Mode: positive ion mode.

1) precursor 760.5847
# MID [5-25%]
95.048 [C6H7O+] 120.046 181.096 185.054 270.163 297.955 367.191 436.292 504.237
# TOP [>60%]
184.050
Assignment: Tentatively the lipid PC 34:1 (C42H83NO8P, [M]+). Eluted at 295 s.

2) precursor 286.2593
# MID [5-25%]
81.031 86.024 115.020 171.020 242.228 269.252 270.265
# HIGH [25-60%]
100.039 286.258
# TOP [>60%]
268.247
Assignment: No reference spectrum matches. Formula: undetermined. By mass alone: 86.024 C3H4NO2+. Eluted at 300 s.

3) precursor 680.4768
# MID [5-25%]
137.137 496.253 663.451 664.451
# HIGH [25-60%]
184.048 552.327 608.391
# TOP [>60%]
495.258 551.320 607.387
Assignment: Tentative composition C42H67NO4P+. Eluted at 389 s.

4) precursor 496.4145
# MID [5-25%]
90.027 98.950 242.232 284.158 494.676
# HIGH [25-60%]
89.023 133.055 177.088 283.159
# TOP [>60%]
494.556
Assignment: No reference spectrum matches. Formula: undetermined. By mass alone: 89.023 C3H5O3+. Eluted at 397 s.

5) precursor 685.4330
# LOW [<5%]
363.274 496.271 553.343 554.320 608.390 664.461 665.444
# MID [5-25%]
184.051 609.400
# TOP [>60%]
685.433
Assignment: Composition C42H63NaO4P+; not identified further. This ion alone may not settle the call. Eluted at 413 s.

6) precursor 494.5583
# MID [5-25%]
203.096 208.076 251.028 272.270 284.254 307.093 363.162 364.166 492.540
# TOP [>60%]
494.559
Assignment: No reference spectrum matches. Formula: undetermined. Eluted at 413 s.

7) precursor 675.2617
# MID [5-25%]
408.133 409.126 [C21H22NaO7+] 607.401 655.287 671.500 672.498 673.469
# HIGH [25-60%]
184.050 [C10H9NaO2+•] 407.134
# TOP [>60%]
675.261 [precursor]
Assignment: Tentative composition C32H44NaO14+. Eluted at 419 s.

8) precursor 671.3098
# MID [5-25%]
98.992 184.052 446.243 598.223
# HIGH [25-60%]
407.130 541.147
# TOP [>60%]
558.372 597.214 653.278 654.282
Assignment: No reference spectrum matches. Formula candidates: C38H47N4O3S2+ 0.11. Precursor loses NH3 to 654.282. Eluted at 420 s.

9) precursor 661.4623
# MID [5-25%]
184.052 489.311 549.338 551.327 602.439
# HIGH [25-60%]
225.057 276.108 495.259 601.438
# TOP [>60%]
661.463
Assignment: Tentative composition C37H66NaO8+. The call may need more than this one scan. Some main peaks are unassigned, so the spectrum may be mixed. Eluted at 429 s.

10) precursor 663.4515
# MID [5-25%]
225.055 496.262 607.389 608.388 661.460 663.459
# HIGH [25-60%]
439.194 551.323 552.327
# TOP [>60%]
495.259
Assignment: Composition C42H64O4P+; not identified further. Some main peaks are unassigned, so the spectrum may be mixed. Eluted at 438 s.

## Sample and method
Source: Homo sapiens
Mass spectrometer: maXis
Preparation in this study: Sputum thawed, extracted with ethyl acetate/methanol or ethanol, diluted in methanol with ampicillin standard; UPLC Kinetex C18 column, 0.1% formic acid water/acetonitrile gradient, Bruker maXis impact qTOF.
Sample metadata: method: C18 reversed-phase, positive ESI, maXis qTOF; material: sputum
Title: Cross Sectional CF Sputum Samples
